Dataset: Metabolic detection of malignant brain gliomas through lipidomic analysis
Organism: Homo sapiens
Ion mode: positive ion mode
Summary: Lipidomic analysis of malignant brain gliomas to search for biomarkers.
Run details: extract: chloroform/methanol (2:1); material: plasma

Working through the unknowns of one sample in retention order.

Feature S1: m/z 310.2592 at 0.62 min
# S (> 50 %)
85.0291 [C4H5O2+]
# M (15–50 %)
103.0759 [C5H11O2+], 59.0500 [C3H7O+]
# W (≤ 15 %)
209.1174, 148.0429, 75.0448 [C3H7O2+], 130.0500, 237.1135, 121.1019 [C9H13+], 251.1281, 60.0816, 81.0706 [C6H9+], 131.1073 [C7H15O2+], 84.0451, 128.0714, 174.1499, 79.0551 [C6H7+], 88.1129, 87.0450 [C4H7O2+], 93.0706 [C7H9+], 292.1019, 57.0707 [C4H9+]
Best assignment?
C15H36NO5+; most likely C15H32O5 as [M+NH4]+. No structure assigned. A better scan would help confirm this. Estimated probability 0.89.
Possible structures for C15H32O5 [M+NH4]+ (probability): CCCCOCCOCCOCOCCOCCCC (in silico) (0.17); not listed (0.83)

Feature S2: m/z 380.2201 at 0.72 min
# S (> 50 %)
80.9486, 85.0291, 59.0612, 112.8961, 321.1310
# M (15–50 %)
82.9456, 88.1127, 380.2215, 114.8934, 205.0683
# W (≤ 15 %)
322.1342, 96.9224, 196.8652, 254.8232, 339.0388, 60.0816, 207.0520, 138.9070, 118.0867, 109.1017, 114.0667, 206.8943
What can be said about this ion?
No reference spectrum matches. Formula: undetermined. Low-mass fragments fit 118.0867 C5H12NO2+, 109.1017 C8H13+, 88.1127 C5H14N+, 85.0291 C4H5O2+, 60.0816 C3H10N+, 59.0612 C2H7N2+. Often a marker: 85.0291 (the acylcarnitine marker); isomers are possible.

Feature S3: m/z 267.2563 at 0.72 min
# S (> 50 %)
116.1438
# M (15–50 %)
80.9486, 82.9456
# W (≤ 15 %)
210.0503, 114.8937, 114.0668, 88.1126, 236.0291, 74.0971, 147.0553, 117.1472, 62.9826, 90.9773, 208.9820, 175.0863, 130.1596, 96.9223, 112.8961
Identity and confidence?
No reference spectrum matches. Formula: undetermined. Low-mass fragments fit 116.1438 C7H18N+, 88.1126 C5H14N+, 74.0971 C4H12N+.

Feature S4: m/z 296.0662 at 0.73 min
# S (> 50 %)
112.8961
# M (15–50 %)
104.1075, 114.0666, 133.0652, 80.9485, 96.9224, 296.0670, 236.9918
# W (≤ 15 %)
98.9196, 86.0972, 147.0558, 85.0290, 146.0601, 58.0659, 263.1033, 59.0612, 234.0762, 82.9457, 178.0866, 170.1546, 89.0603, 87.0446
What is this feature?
The ion is C8H20KNO6P+. Another ion of the same compound would help confirm this.

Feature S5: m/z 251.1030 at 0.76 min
# S (> 50 %)
114.0666, 146.0603 [C9H8NO+], 148.0633 [C8H8N2O+•], 190.0864 [C11H12NO2+ loss of CH3NO2], 174.0552 [C10H8NO2+ loss of C2H7NO2]
# M (15–50 %)
133.0652 [C9H9O+], 206.0814 [C11H12NO3+ loss of CH3NO], 234.0761 [C12H12NO4+ loss of NH3], 75.0448 [C3H7O2+], 201.0663 [C11H9N2O2+ loss of CH6O2], 147.0549 [C8H7N2O+], 251.1013 [C12H15N2O4+ (precursor)]
# W (≤ 15 %)
59.0500 [C3H7O+], 175.0627 [C10H9NO2+•], 83.0499 [C5H7O+], 165.0275, 177.0911 [C11H13O2+ loss of CH2N2O2], 204.0295, 139.1123 [C9H15O+], 210.0747, 131.0861 [C10H11+], 101.0603 [C5H9O2+]
Best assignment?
C12H15N2O4+; most likely C12H14N2O4 as [M+H]+. No structure assigned. Estimated probability 0.90.

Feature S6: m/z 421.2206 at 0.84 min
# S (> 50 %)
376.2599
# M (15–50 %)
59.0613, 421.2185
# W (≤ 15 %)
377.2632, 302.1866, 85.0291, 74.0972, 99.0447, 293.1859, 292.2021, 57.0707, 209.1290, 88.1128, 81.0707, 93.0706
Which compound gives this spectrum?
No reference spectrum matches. Formula: undetermined. Low-mass fragments fit 85.0291 C4H5O2+, 74.0972 C4H12N+, 59.0613 C2H7N2+.

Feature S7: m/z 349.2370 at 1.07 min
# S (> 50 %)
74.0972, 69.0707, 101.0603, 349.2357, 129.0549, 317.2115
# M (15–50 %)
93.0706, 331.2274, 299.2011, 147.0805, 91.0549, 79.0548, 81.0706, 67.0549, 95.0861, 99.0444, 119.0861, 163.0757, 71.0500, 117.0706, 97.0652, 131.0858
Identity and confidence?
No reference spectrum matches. Formula: undetermined. Losses from the precursor: H2O to 331.2274, CH4O to 317.2115. Low-mass fragments fit 131.0858 C10H11+, 119.0861 C9H11+, 117.0706 C9H9+, 95.0861 C7H11+, 93.0706 C7H9+, 91.0549 C7H7+, 81.0706 C6H9+, 79.0548 C6H7+, 74.0972 C4H12N+, 71.0500 C4H7O+, 69.0707 C5H9+, 67.0549 C5H7+. Often a marker: 91.0549 (benzyl or tropylium); isomers are possible.

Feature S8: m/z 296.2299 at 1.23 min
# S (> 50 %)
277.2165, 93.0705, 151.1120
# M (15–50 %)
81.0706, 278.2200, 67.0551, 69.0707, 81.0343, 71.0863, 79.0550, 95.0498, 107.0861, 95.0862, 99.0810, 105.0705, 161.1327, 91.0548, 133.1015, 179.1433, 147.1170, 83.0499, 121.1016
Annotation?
The ion is C18H31O3+. What was isolated is the M+1 isotope of that ion. Estimated probability 0.98.

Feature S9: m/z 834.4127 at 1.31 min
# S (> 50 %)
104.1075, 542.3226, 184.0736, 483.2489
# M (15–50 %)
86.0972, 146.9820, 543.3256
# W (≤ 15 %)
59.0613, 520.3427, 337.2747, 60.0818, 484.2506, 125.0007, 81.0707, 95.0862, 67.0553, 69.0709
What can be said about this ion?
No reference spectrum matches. Formula: undetermined. Low-mass fragments fit 104.1075 C5H14NO+, 86.0972 C5H12N+, 60.0818 C3H10N+, 59.0613 C2H7N2+. Often a marker: 104.1075 (choline); isomers are possible.

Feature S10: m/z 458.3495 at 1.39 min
# S (> 50 %)
59.0613, 315.1804 [C16H27O6+], 89.0604, 441.3214 [C25H45O6+ loss of NH3], 121.0652 [C8H9O+]
# M (15–50 %)
71.0864 [C5H11+], 133.0862, 165.0912 [C10H13O2+], 85.1019 [C6H13+], 57.0707 [C4H9+], 247.2052 [C17H27O+]
# W (≤ 15 %)
442.3236, 291.2316, 209.1176 [C12H17O3+], 147.0807 [C10H11O+], 316.1839, 93.0706 [C7H9+], 458.3490 [C25H48NO6+ (precursor)], 88.1127, 74.0972, 177.1123, 101.0604 [C5H9O2+]
What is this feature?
The ion is C25H48NO6+. Class: Benzene and substituted derivatives. Estimated probability 1.00.

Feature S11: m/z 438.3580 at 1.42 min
# S (> 50 %)
99.0446 [C5H7O2+]
# M (15–50 %)
438.3584 [C26H48NO4+ (precursor)], 59.0612
# W (≤ 15 %)
71.0499 [C4H7O+], 74.0972 [C4H12N+], 149.0236, 95.0861, 100.0477, 81.0707, 67.0551, 379.2841, 102.1284
What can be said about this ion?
Tentatively CCCCCC=CCC=CCCCCCCCC(=O)OC(CC[N+](C)(C)C)CC(=O)O or a related isomer (C26H48NO4, [M]+). Estimated probability 0.52.
Possible structures for C26H48NO4 [M]+ (probability): CCCCCC=CCC=CCCCCCCCC(=O)OC(CC[N+](C)(C)C)CC(=O)O (0.52); not listed (0.48)

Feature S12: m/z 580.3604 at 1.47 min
# S (> 50 %)
184.0735
# M (15–50 %)
86.0971 [C5H12N+]
# W (≤ 15 %)
580.3641 [C28H55NO9P+ (precursor)], 522.3563 [C26H53NO7P+ loss of C2H2O2], 104.1076 [C5H14NO+], 125.0001 [C2H6O4P+], 60.0816, 185.0771
Best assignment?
C28H55NO9P+; most likely C28H54NO9P as [M+H]+. No structure assigned. Estimated probability 0.93.

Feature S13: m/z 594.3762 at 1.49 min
# S (> 50 %)
184.0735
# M (15–50 %)
86.0971 [C5H12N+], 104.1076 [C5H14NO+]
# W (≤ 15 %)
594.3741 [C29H57NO9P+ (precursor)], 125.0002 [C2H6O4P+], 60.0817 [C3H10N+], 185.0770
What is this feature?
Probably PC 21:1;O, C29H57NO9P, as [M]+. Estimated probability 0.84.

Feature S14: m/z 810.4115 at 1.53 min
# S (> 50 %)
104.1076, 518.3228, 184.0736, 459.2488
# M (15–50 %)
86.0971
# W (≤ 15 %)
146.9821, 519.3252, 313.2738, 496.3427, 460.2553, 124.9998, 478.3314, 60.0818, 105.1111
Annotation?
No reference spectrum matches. Formula: undetermined. Low-mass fragments fit 104.1076 C5H14NO+, 86.0971 C5H12N+. Often a marker: 104.1076 (choline); isomers are possible.

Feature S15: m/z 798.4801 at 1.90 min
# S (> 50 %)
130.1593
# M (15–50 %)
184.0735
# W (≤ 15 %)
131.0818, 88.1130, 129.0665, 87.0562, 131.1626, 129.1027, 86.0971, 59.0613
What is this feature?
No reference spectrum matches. Formula: undetermined. Low-mass fragments fit 131.0818 C5H11N2O2+, 130.1593 C8H20N+, 88.1130 C5H14N+, 87.0562 C3H7N2O+.

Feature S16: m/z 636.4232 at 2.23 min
# S (> 50 %)
184.0736
# M (15–50 %)
86.0971 [C5H12N+]
# W (≤ 15 %)
636.4233 [C32H63NO9P+ (precursor)], 125.0000 [C2H6O4P+], 581.2444, 337.0244, 525.1791, 185.0770, 60.0817, 59.0613, 393.0847, 83.0497
Identity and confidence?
C32H63NO9P+; most likely C32H62NO9P as [M+H]+. No structure assigned. Class: Glycerophospholipids. Estimated probability 0.82.

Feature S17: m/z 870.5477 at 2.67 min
# S (> 50 %)
184.0735
# M (15–50 %)
86.0971 [C5H12N+]
# W (≤ 15 %)
125.0002 [C2H6O4P+], 185.0772, 687.5200, 104.1076
Annotation?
Ion formula probably C46H81NO12P+. Estimated probability 0.76.
Possible structures (probability): CCCCCC(O)C=CC1C(=O)CC(O)C1CCCCCCC(=O)OC(COC(=O)CCCCCCCCc1oc(CCC)c(C)c1C)COP(=O)(O)OCC[N+](C)(C)C as [M+H]+ (0.15); CCCCCC(O)C=CC1C(=O)CC(O)C1CCCCCCC(=O)OCC(COP(=O)(O)OCC[N+](C)(C)C)OC(=O)CCCCCCCCc1oc(CCC)c(C)c1C as [M+H]+ (0.08); CCC=CCC(C=CC1C2CC(OO2)C1CC=CCCCC(=O)OC(COC(=O)CCCCCCCC=CCCCCCCCC)COP(=O)([O-])OCC[N+](C)(C)C)OO as [M+H]+ (0.03); not listed (0.74)

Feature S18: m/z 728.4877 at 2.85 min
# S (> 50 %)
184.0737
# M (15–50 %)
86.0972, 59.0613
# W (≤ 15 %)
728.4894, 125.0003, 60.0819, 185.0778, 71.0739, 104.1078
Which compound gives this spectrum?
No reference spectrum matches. Formula: undetermined. Low-mass fragments fit 86.0972 C5H12N+, 59.0613 C2H7N2+.

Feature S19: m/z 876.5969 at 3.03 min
# S (> 50 %)
184.0736
# M (15–50 %)
86.0971 [C5H12N+]
# W (≤ 15 %)
125.0002 [C2H6O4P+], 876.5851, 185.0774, 104.1077
Identity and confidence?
Ion formula probably C46H87NO12P+. Another ion of the same compound would help confirm this. Estimated probability 0.52.

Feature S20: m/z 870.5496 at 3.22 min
# S (> 50 %)
184.0736
# M (15–50 %)
86.0971 [C5H12N+]
# W (≤ 15 %)
125.0001 [C2H6O4P+], 870.5547 [C46H81NO12P+ (precursor)], 185.0773
What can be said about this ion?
Ion formula probably C46H81NO12P+. Estimated probability 0.76.
Possible structures (probability): CCCCCC(O)C=CC1C(=O)CC(O)C1CCCCCCC(=O)OC(COC(=O)CCCCCCCCc1oc(CCC)c(C)c1C)COP(=O)(O)OCC[N+](C)(C)C as [M+H]+ (0.15); CCCCCC(O)C=CC1C(=O)CC(O)C1CCCCCCC(=O)OCC(COP(=O)(O)OCC[N+](C)(C)C)OC(=O)CCCCCCCCc1oc(CCC)c(C)c1C as [M+H]+ (0.08); CCC=CCC(C=CC1C2CC(OO2)C1CC=CCCCC(=O)OC(COC(=O)CCCCCCCC=CCCCCCCCC)COP(=O)([O-])OCC[N+](C)(C)C)OO as [M+H]+ (0.03); not listed (0.74)

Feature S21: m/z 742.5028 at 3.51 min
# S (> 50 %)
184.0737
# M (15–50 %)
86.0971 [C5H12N+], 742.5031 [C40H73NO9P+ (precursor)]
# W (≤ 15 %)
441.3386, 101.0411, 125.0003 [C2H6O4P+], 157.0669, 59.0613, 707.5991, 95.0862 [C7H11+], 81.0707 [C6H9+], 60.0816, 71.0862, 109.1016, 341.3058, 185.0770, 100.0446, 440.3427, 67.0549, 607.5663, 104.1075
Best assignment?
Probably PC 32:4;O, C40H72NO9P, as [M+H]+. Estimated probability 0.74.

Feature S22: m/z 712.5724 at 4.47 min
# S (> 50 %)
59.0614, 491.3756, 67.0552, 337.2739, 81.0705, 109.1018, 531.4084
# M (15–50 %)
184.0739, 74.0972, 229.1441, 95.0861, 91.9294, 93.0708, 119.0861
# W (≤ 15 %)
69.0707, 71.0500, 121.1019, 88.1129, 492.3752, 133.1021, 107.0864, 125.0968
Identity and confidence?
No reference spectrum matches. Formula: undetermined. Low-mass fragments fit 133.1021 C10H13+, 121.1019 C9H13+, 119.0861 C9H11+, 109.1018 C8H13+, 107.0864 C8H11+, 95.0861 C7H11+, 93.0708 C7H9+, 88.1129 C5H14N+, 81.0705 C6H9+, 74.0972 C4H12N+, 71.0500 C4H7O+, 69.0707 C5H9+, 67.0552 C5H7+, 59.0614 C2H7N2+.
